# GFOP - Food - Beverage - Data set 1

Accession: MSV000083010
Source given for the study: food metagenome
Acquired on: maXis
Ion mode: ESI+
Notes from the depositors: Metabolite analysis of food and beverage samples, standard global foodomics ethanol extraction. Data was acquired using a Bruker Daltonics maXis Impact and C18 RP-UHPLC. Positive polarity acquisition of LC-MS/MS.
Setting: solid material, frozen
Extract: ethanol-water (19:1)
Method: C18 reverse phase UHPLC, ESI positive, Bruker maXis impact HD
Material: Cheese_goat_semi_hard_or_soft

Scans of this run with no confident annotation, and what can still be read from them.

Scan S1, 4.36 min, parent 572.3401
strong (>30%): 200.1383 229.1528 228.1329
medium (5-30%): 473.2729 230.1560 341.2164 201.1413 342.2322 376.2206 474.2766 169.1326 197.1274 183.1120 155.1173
Composition C30H46N5O6+; not identified further.

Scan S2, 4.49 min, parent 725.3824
strong (>30%): 263.1375 201.1224 300.1897 [C9H26N5O6+]
medium (5-30%): 426.1992 [C18H28N5O7+] 173.1275 264.1396 136.0753 [C8H10NO+] 463.2504 301.1953 427.2038 202.1250 129.1014 261.1232 [C14H17N2O3+]
weak (<5%): 255.1695
Likely formula C37H52N6O9 ([M+H]+, ion C37H53N6O9+). A better scan would help confirm this. Estimated probability 0.73.

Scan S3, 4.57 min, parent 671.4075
strong (>30%): 473.2728 [C20H37N6O7+]
medium (5-30%): 474.2751 376.2208 [C15H30N5O6+] 245.1266 217.1328 279.1685 360.1887 [C14H26N5O6+]
weak (<5%): 475.2785 377.2245 342.1778 199.1419 171.1482 120.0804 195.1127
[M+H]+ of C35H54N6O7; a weak lead is CC(C)CC(NC(=O)C(Cc1ccccc1)NC(=O)C1CCCN1C(=O)C1CCCN1C(=O)C(NC(=O)C(N)C(C)C)C(C)C)C(=O)O or something close to it. Likely class: Polypeptides. Estimated probability 0.58.
Structure candidates for C35H54N6O7 [M+H]+, most likely first: CC(C)CC(NC(=O)C(Cc1ccccc1)NC(=O)C1CCCN1C(=O)C1CCCN1C(=O)C(NC(=O)C(N)C(C)C)C(C)C)C(=O)O (58%); CCC(C)C(NC(=O)C(Cc1ccccc1)NC(=O)C1CCCN1C(=O)C1CCCN1C(=O)C(NC(=O)C(N)C(C)C)C(C)C)C(=O)O (in silico) (5%); other (37%)

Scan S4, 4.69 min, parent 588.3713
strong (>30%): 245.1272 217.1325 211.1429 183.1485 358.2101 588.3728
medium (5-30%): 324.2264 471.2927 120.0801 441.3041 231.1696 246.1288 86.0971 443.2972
Low-mass fragments fit 120.0801 C8H10N+, 86.0971 C5H12N+. No formula scored well. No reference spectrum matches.

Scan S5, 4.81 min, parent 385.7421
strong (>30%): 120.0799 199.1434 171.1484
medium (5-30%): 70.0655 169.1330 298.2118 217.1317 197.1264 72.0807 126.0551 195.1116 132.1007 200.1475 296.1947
Low-mass fragments fit 72.0807 C4H10N+, 70.0655 C4H8N+. No formula scored well. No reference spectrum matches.

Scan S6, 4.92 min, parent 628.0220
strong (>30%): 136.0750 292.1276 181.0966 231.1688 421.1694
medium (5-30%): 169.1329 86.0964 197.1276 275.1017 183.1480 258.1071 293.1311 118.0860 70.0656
Low-mass fragments fit 118.0860 C5H12NO2+, 86.0964 C5H12N+, 70.0656 C4H8N+. No formula scored well. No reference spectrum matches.

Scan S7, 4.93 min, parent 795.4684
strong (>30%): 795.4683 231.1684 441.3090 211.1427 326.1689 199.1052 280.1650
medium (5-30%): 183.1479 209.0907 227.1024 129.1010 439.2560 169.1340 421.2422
No formula scored well. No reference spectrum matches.

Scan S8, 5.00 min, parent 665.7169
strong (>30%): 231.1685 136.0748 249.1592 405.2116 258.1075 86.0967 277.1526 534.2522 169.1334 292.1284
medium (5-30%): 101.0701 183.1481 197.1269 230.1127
Low-mass fragments fit 86.0967 C5H12N+. No formula scored well. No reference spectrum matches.

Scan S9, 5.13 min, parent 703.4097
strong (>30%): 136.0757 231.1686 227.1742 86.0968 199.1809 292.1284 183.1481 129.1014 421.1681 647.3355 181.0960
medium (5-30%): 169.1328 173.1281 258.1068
Low-mass fragments fit 86.0968 C5H12N+. No formula scored well. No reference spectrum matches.

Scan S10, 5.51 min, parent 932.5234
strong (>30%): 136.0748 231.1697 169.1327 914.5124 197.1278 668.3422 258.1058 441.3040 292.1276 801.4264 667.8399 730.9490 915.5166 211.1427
Best ion formula, uncertain: C46H78NO18+. Another ion of the same compound would help confirm this.

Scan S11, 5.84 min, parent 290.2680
strong (>30%): 242.2473 [C15H32NO+] 290.2681 [C16H36NO3+ (precursor)]
medium (5-30%): 88.0760 [C4H10NO+] 243.2489 118.0861 [C5H12NO2+] 272.2555 122.0795
Likely formula C16H35NO3 ([M+H]+, ion C16H36NO3+). Likely class: Organonitrogen compounds. Estimated probability 0.81.
Structure candidates for C16H35NO3 [M+H]+, most likely first: N,N-bis(2-hydroxyethyl)dodecan-1-amine oxide, CCCCCCCCCCCC[N+]([O-])(CCO)CCO (46%); other (54%)

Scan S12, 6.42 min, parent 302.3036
strong (>30%): 302.3044 [C18H40NO2+ (precursor)]
medium (5-30%): 284.2944 [C18H38NO+] 106.0848 88.0781
weak (<5%): 258.2797 [C16H36NO+] 161.0130
Best ion formula, uncertain: C18H40NO2+. Estimated probability 0.63.

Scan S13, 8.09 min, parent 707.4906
strong (>30%): 707.4906 [C35H72NaO12+ (precursor)]
weak (<5%): 133.0858 [C6H13O3+] 247.2062 [C17H27O+] 643.9999 291.2273
Likely formula C35H72O12 ([M+Na]+, ion C35H72NaO12+). Another ion of the same compound would help confirm this. Estimated probability 0.75.

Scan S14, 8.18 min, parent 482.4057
strong (>30%): 133.0868 283.1766 [C12H27O7+] 89.0601
medium (5-30%): 177.1136 239.1499 [C10H23O6+]
[M+NH4]+ of C25H52O7; a weak lead is CCCCCCCCCCCCCOCCOCCOCCOCCOCCOCCO or something close to it. Likely class: Organooxygen compounds. Estimated probability 0.50.
Structure candidates for C25H52O7 [M+NH4]+, most likely first: CCCCCCCCCCCCCOCCOCCOCCOCCOCCOCCO (50%); other (50%)

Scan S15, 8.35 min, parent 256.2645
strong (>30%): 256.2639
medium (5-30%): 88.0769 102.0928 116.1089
Composition C16H34NO+; not identified further. A better scan would help confirm this.

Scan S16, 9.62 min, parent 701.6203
strong (>30%): 384.3278 [C26H42NO+] 401.3535 [C26H45N2O+] 699.4781 385.3307 699.9803
medium (5-30%): 665.5983 [C44H77N2O2+] 698.9667 402.3554 666.5991 698.4635 355.3026 667.6114
weak (<5%): 367.2969 [C21H39N2O3+] 356.3027
Best ion formula, uncertain: C44H81N2O4+. Likely class: Fatty Acyls. Estimated probability 0.67.
Structure candidates for C44H80N2O4 [M+H]+, most likely first: CCCCCCC(O)CCCCCCCCCCC(=O)NCc1cccc(CNC(=O)CCCCCCCCCCC(O)CCCCCC)c1 (28%); CCCCCCC(O)CCCCCCCCCCC(=O)NCc1ccc(CNC(=O)CCCCCCCCCCC(O)CCCCCC)cc1 (17%); CCCCCCCC(O)CCCCCCCCCC(=O)NCc1cccc(CNC(=O)CCCCCCCCCC(O)CCCCCCC)c1 (3%); other (52%)

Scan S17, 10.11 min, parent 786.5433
strong (>30%): 786.5423 [C46H77NO7P+ (precursor)]
medium (5-30%): 184.0740 [C5H15NO4P+]
weak (<5%): 175.1333 [C9H19O3+] 505.3297 447.2928 [C30H39O3+] 784.5755 186.1240 679.4647 738.5117 563.3717 664.6282 389.2563 115.0745 117.0910 [C6H13O2+]
Best ion formula, uncertain: C46H77NO7P+. Another ion of the same compound would help confirm this. Estimated probability 0.66.

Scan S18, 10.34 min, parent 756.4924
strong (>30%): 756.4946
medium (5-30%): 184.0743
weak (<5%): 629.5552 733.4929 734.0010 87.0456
Best ion formula, uncertain: C44H71NO7P+. A better scan would help confirm this.

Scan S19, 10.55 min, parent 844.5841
strong (>30%): 844.5820 [C49H83NO8P+ (precursor)]
weak (<5%): 679.4661 117.0921 [C6H13O2+] 186.1257 563.3752 389.2512 621.4310 [C36H62O6P+] 215.1462 157.1046 795.5448 447.2907 505.3310 680.4615 [C42H65O5P+•] 737.5078
Best ion formula, uncertain: C49H83NO8P+. A better scan would help confirm this. Estimated probability 0.74.

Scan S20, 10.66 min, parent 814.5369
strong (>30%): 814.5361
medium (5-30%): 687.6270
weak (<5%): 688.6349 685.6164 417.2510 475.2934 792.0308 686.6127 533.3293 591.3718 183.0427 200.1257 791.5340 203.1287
Composition C45H78NNaO8P+; not identified further. Another ion of the same compound would help confirm this.

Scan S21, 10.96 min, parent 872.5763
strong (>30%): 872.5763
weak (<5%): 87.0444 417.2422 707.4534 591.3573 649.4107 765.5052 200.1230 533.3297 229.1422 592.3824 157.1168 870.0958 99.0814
Best ion formula, uncertain: C50H83NO9P+. A better scan would help confirm this.

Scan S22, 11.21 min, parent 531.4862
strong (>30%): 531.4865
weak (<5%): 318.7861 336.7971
Composition C32H64N2NaO2+; not identified further. Another ion of the same compound would help confirm this.

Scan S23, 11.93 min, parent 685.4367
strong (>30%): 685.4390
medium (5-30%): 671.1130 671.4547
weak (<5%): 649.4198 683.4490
Composition C42H63NaO4P+; not identified further. Another ion of the same compound would help confirm this.

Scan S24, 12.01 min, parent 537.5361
strong (>30%): 282.2796 [C18H36NO+]
medium (5-30%): 299.3055 [C18H39N2O+] 283.2838 281.2940 [C18H37N2+] 300.3102
weak (<5%): 535.3246 537.5359 [C34H69N2O2+ (precursor)] 284.2868 254.2469 310.3131
[M+H]+ of C34H68N2O2; a weak lead is N-[2-(hexadecanoylamino)ethyl]hexadecanamide, CCCCCCCCCCCCCCCC(=O)NCCNC(=O)CCCCCCCCCCCCCCC or something close to it. Likely class: Fatty Acyls. Estimated probability 0.68.
Structure candidates for C34H68N2O2 [M+H]+, most likely first: N-[2-(hexadecanoylamino)ethyl]hexadecanamide, CCCCCCCCCCCCCCCC(=O)NCCNC(=O)CCCCCCCCCCCCCCC (68%); other (32%)

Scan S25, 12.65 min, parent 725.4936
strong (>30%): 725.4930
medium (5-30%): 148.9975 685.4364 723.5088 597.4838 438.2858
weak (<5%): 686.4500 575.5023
Best ion formula, uncertain: C39H73NaO8P+. What was isolated is the M+2 isotope of that ion. Estimated probability 0.67.

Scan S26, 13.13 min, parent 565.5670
strong (>30%): 282.2805 [C18H36NO+] 310.3112 [C20H40NO+] 226.9521
medium (5-30%): 311.3132 299.3066 [C18H39N2O+] 283.2841 327.3354 158.9635 281.2940 [C18H37N2+] 309.3277 [C20H41N2+] 565.5633 [C36H73N2O2+ (precursor)] 300.3079 328.3448 184.8857
[M+H]+ of C36H72N2O2; a weak lead is N-[2-(hexadecanoylamino)ethyl]octadecanamide, CCCCCCCCCCCCCCCCCC(=O)NCCNC(=O)CCCCCCCCCCCCCCC or something close to it. Estimated probability 0.62.
Structure candidates for C36H72N2O2 [M+H]+, most likely first: N-[2-(hexadecanoylamino)ethyl]octadecanamide, CCCCCCCCCCCCCCCCCC(=O)NCCNC(=O)CCCCCCCCCCCCCCC (62%); other (38%)

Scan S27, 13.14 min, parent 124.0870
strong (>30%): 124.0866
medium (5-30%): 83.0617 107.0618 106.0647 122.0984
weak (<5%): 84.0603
Composition C6H10N3+; not identified further. A better scan would help confirm this.

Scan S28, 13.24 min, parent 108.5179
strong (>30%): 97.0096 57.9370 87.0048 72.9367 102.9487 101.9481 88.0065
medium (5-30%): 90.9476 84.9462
Reads as inorganic or metal-containing ion. A better scan would help confirm this. Estimated probability 0.77.

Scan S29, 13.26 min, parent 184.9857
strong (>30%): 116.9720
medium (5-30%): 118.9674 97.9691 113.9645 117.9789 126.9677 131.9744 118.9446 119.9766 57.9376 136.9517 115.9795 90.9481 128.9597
Reads as inorganic or metal-containing ion. Estimated probability 0.80.

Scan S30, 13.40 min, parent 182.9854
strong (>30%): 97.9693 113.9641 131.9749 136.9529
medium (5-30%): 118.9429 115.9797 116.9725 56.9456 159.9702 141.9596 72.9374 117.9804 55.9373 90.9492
Reads as inorganic or metal-containing ion. Estimated probability 0.80.
